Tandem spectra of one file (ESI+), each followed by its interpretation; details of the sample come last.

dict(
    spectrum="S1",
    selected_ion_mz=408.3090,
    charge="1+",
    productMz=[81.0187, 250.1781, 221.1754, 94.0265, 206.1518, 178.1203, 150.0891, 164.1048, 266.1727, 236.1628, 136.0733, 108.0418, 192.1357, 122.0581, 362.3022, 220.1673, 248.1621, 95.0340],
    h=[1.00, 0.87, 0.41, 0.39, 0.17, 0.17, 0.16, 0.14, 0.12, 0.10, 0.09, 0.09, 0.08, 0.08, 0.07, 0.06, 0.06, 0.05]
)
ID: Ranked ion formulas (unconfirmed): C22H43NNaO4+ (score 0.09, explains 95%). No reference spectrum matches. RT 3.0 min. Energy setting: 30.

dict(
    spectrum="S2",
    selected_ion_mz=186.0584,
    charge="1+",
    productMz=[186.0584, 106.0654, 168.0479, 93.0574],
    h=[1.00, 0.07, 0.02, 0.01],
    annotation=["precursor", "C7H8N+", "C8H10NOS+", "C6H7N+•"]
)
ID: Tentative composition C8H12NO2S+. The call may need more than this one scan. RT 3.1 min. Energy setting: 30.

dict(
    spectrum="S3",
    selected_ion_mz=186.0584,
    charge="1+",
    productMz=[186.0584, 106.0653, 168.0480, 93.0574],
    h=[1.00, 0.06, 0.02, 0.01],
    annotation=["precursor", "C7H8N+", "C8H10NOS+", "C6H7N+•"]
)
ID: Tentative composition C8H12NO2S+. The call may need more than this one scan. RT 3.0 min. Energy setting: 30.

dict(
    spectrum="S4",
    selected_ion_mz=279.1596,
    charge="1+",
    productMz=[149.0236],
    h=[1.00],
    annotation=["C8H5O3+"]
)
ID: Tentatively Dibutyl phthalate, CCCCOC(=O)c1ccccc1C(=O)OCCCC or a related isomer (C16H22O4, [M+H]+). Class: Benzene and substituted derivatives. RT 3.1 min. Energy setting: 30.
Chance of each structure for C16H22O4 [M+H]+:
  0.47 Dibutyl phthalate, CCCCOC(=O)c1ccccc1C(=O)OCCCC
  0.06 Diisobutyl phthalate, CC(C)COC(=O)c1ccccc1C(=O)OCC(C)C
  0.05 Octyl hydrogen phthalate, CCCCCCCCOC(=O)c1ccccc1C(=O)O
  0.42 not listed

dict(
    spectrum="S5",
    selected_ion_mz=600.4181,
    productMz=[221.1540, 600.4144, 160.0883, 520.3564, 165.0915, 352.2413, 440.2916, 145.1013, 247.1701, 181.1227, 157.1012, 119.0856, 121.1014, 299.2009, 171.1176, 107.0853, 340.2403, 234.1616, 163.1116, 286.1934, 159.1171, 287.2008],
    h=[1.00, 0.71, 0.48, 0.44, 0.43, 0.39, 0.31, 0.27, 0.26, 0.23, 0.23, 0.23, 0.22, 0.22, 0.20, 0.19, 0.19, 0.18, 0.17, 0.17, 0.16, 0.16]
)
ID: Small ions: 171.1176 C13H15+, 165.0915 C10H13O2+, 163.1116 C11H15O+, 159.1171 C12H15+, 157.1012 C12H13+, 145.1013 C11H13+, 119.0856 C9H11+, 107.0853 C8H11+. Formula: undetermined. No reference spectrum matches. RT 3.2 min. Energy setting: 30.

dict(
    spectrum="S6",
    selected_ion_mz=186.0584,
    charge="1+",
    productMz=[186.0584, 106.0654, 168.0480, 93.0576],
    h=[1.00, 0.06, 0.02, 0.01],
    annotation=["precursor", "C7H8N+", "C8H10NOS+", "C6H7N+•"]
)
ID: Tentative composition C8H12NO2S+. The call may need more than this one scan. RT 3.1 min. Energy setting: 30.

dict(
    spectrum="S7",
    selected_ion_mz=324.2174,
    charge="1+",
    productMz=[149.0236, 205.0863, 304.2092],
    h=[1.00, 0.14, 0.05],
    annotation=["C8H5O3+", "", ""]
)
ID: Ion C18H30NO4+, likely [M+NH4]+ of C18H26O4; structure open. Class: Benzene and substituted derivatives. RT 3.1 min. Energy setting: 30.
Chance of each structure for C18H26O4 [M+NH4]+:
  0.12 1-O-butyl 2-O-hexyl benzene-1,2-dicarboxylate, CCCCCCOC(=O)c1ccccc1C(=O)OCCCC
  0.88 not listed

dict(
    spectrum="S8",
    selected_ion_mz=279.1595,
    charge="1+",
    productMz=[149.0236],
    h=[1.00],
    annotation=["C8H5O3+"]
)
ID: Tentatively Dibutyl phthalate, CCCCOC(=O)c1ccccc1C(=O)OCCCC or a related isomer (C16H22O4, [M+H]+). Class: Benzene and substituted derivatives. RT 3.2 min. Energy setting: 30.
Chance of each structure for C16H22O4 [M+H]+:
  0.48 Dibutyl phthalate, CCCCOC(=O)c1ccccc1C(=O)OCCCC
  0.07 Diisobutyl phthalate, CC(C)COC(=O)c1ccccc1C(=O)OCC(C)C
  0.06 Octyl hydrogen phthalate, CCCCCCCCOC(=O)c1ccccc1C(=O)O
  0.39 not listed

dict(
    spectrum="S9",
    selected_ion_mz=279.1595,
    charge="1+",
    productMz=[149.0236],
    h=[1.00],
    annotation=["C8H5O3+"]
)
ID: Tentatively Dibutyl phthalate, CCCCOC(=O)c1ccccc1C(=O)OCCCC or a related isomer (C16H22O4, [M+H]+). Class: Benzene and substituted derivatives. RT 3.0 min. Energy setting: 30.
Chance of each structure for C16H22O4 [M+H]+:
  0.48 Dibutyl phthalate, CCCCOC(=O)c1ccccc1C(=O)OCCCC
  0.07 Diisobutyl phthalate, CC(C)COC(=O)c1ccccc1C(=O)OCC(C)C
  0.05 Octyl hydrogen phthalate, CCCCCCCCOC(=O)c1ccccc1C(=O)O
  0.40 not listed

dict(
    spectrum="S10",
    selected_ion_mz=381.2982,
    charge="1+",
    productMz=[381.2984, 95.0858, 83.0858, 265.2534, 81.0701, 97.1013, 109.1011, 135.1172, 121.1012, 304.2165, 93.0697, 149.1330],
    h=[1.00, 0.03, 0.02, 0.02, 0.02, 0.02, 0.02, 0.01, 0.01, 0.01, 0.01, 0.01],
    annotation=["precursor", "C7H11+", "C6H11+", "C18H33O+", "C6H9+", "C7H13+", "C8H13+", "C10H15+", "", "", "C7H9+", "C11H17+"]
)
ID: Tentatively the lipid MG 18:0 (C21H42O4, [M+Na]+). RT 3.2 min. Energy setting: 30.

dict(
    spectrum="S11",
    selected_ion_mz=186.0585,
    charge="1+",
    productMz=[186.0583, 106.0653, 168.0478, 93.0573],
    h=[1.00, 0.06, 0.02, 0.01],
    annotation=["precursor", "C7H8N+", "C8H10NOS+", "C6H7N+•"]
)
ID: Tentative composition C8H12NO2S+. The call may need more than this one scan. RT 3.2 min. Energy setting: 30.

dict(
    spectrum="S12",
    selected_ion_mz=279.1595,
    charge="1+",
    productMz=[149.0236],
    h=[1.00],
    annotation=["C8H5O3+"]
)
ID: Tentatively Dibutyl phthalate, CCCCOC(=O)c1ccccc1C(=O)OCCCC or a related isomer (C16H22O4, [M+H]+). Class: Benzene and substituted derivatives. RT 3.0 min. Energy setting: 30.
Chance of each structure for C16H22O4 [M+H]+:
  0.48 Dibutyl phthalate, CCCCOC(=O)c1ccccc1C(=O)OCCCC
  0.07 Diisobutyl phthalate, CC(C)COC(=O)c1ccccc1C(=O)OCC(C)C
  0.05 Octyl hydrogen phthalate, CCCCCCCCOC(=O)c1ccccc1C(=O)O
  0.40 not listed

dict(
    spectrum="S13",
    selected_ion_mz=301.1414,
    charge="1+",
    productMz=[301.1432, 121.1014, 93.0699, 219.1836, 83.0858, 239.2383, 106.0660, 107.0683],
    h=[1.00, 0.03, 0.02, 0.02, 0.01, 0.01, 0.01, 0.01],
    annotation=["precursor", "", "C7H9+", "", "C6H11+", "", "", ""]
)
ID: Tentatively Dibutyl phthalate, CCCCOC(=O)c1ccccc1C(=O)OCCCC or a related isomer (C16H22O4, [M+Na]+). Class: Benzene and substituted derivatives. Another ion of the same compound would help confirm this. RT 3.1 min. Energy setting: 30.

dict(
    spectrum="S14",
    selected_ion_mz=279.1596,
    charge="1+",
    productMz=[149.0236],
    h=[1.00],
    annotation=["C8H5O3+"]
)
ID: Tentatively Dibutyl phthalate, CCCCOC(=O)c1ccccc1C(=O)OCCCC or a related isomer (C16H22O4, [M+H]+). Class: Benzene and substituted derivatives. RT 3.1 min. Energy setting: 30.
Chance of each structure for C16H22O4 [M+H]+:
  0.48 Dibutyl phthalate, CCCCOC(=O)c1ccccc1C(=O)OCCCC
  0.07 Diisobutyl phthalate, CC(C)COC(=O)c1ccccc1C(=O)OCC(C)C
  0.06 Octyl hydrogen phthalate, CCCCCCCCOC(=O)c1ccccc1C(=O)O
  0.39 not listed

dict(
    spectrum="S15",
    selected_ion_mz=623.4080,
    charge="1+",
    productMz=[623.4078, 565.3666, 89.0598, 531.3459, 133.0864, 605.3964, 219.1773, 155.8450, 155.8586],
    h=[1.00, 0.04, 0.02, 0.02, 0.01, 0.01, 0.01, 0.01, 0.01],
    annotation=["precursor", "C37H50NaO3+", "", "C33H48NaO4+", "", "C40H54NaO3+", "", "", ""]
)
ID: Ion C40H56NaO4+, likely [M+Na]+ of C40H56O4; structure open. Class: Prenol lipids. A better scan would help confirm this. RT 3.1 min. Energy setting: 30.
Chance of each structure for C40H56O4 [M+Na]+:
  0.10 9'-cis-neoxanthin, CC(C=C=C1C(C)(C)CC(O)CC1(C)O)=CC=CC(C)=CC=CC=C(C)C=CC=C(C)C=CC12OC1(C)CC(O)CC2(C)C
  0.04 CC(=O)CC(O)CC(C)=C(C)CC(=O)C(C)=CC=CC(C)=CC=CC=C(C)C=CC=C(C)C=CC1=C(C)CC(O)CC1(C)C (in silico)
  0.03 capsorubin, CC(C=CC=C(C)C=CC(=O)C1(C)CC(O)CC1(C)C)=CC=CC=C(C)C=CC=C(C)C=CC(=O)C1(C)CC(O)CC1(C)C
  0.83 not listed

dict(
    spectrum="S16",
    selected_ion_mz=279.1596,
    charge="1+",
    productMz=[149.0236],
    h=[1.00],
    annotation=["C8H5O3+"]
)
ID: Tentatively Dibutyl phthalate, CCCCOC(=O)c1ccccc1C(=O)OCCCC or a related isomer (C16H22O4, [M+H]+). Class: Benzene and substituted derivatives. RT 3.1 min. Energy setting: 30.
Chance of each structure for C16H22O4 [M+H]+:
  0.48 Dibutyl phthalate, CCCCOC(=O)c1ccccc1C(=O)OCCCC
  0.07 Diisobutyl phthalate, CC(C)COC(=O)c1ccccc1C(=O)OCC(C)C
  0.06 Octyl hydrogen phthalate, CCCCCCCCOC(=O)c1ccccc1C(=O)O
  0.39 not listed

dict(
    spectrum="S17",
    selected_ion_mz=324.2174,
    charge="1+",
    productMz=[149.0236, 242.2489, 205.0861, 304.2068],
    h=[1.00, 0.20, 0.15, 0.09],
    annotation=["C8H5O3+", "", "", ""]
)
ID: Ion C18H30NO4+, likely [M+NH4]+ of C18H26O4; structure open. Class: Benzene and substituted derivatives. RT 3.2 min. Energy setting: 30.
Chance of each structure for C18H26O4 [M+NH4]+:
  0.12 1-O-butyl 2-O-hexyl benzene-1,2-dicarboxylate, CCCCCCOC(=O)c1ccccc1C(=O)OCCCC
  0.88 not listed

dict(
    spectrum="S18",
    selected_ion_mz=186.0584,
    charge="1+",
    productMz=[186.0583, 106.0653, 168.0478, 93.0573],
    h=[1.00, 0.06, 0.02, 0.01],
    annotation=["precursor", "C7H8N+", "C8H10NOS+", "C6H7N+•"]
)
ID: Tentative composition C8H12NO2S+. The call may need more than this one scan. RT 3.0 min. Energy setting: 30.

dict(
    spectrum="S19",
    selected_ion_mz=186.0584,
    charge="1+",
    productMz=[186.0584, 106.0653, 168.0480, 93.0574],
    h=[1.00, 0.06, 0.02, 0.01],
    annotation=["precursor", "C7H8N+", "C8H10NOS+", "C6H7N+•"]
)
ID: Tentative composition C8H12NO2S+. The call may need more than this one scan. RT 3.2 min. Energy setting: 30.

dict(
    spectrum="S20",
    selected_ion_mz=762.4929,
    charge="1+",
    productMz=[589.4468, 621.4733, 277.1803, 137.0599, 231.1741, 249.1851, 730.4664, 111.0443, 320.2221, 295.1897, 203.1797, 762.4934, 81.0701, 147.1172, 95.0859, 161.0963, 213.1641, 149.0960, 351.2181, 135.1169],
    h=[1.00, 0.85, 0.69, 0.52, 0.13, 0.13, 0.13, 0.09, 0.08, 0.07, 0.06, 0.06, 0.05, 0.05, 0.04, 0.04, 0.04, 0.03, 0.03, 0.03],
    annotation=["C36H61O6+", "C37H65O7+", "C17H25O3+", "C8H9O2+", "C16H23O+", "C16H25O2+", "C38H69NO10P+", "C6H7O2+", "C19H30NO3+", "", "C15H23+", "precursor", "C6H9+", "C11H15+", "C7H11+", "C11H13O+", "", "", "", ""]
)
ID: Tentatively CCCCCCCCCCCCCC(=O)OCC(COP(=O)(O)OCCN)OC(=O)CCCC=CCC1C(O)CC(O)C1C=CC(O)CCCCC or a related isomer (C39H72NO11P, [M+H]+). Class: Glycerophospholipids. Another ion of the same compound would help confirm this. RT 3.3 min. Energy setting: 30.

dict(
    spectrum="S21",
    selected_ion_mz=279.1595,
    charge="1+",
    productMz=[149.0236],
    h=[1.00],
    annotation=["C8H5O3+"]
)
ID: Tentatively Dibutyl phthalate, CCCCOC(=O)c1ccccc1C(=O)OCCCC or a related isomer (C16H22O4, [M+H]+). Class: Benzene and substituted derivatives. RT 3.2 min. Energy setting: 30.
Chance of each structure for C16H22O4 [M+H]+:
  0.48 Dibutyl phthalate, CCCCOC(=O)c1ccccc1C(=O)OCCCC
  0.07 Diisobutyl phthalate, CC(C)COC(=O)c1ccccc1C(=O)OCC(C)C
  0.06 Octyl hydrogen phthalate, CCCCCCCCOC(=O)c1ccccc1C(=O)O
  0.03 Butyl isobutyl phthalate, CCCCOC(=O)c1ccccc1C(=O)OCC(C)C
  0.36 not listed

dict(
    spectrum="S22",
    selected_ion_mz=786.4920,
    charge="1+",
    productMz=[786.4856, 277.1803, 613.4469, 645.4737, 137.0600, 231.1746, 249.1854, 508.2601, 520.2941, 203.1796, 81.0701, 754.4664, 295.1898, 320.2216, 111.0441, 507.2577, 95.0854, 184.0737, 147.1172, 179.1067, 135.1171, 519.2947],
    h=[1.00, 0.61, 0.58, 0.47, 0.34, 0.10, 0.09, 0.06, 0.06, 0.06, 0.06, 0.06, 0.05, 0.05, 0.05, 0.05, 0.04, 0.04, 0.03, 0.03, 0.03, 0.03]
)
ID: Precursor loses C2H8NO4P to 645.4737. Small ions: 137.0600 C8H9O2+, 111.0441 C6H7O2+, 95.0854 C7H11+, 81.0701 C6H9+. Formula: undetermined. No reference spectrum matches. RT 3.1 min. Energy setting: 30.

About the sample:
Sample origin: Arabidopsis thaliana
Acquired on: Thermo Q Exactive HF hybrid Orbitrap
This injection: method: lipidomics, CSH C18, positive mode; material: plant tissue
Study: Arabidopsis Nit1 knockout metabolomics
Accession: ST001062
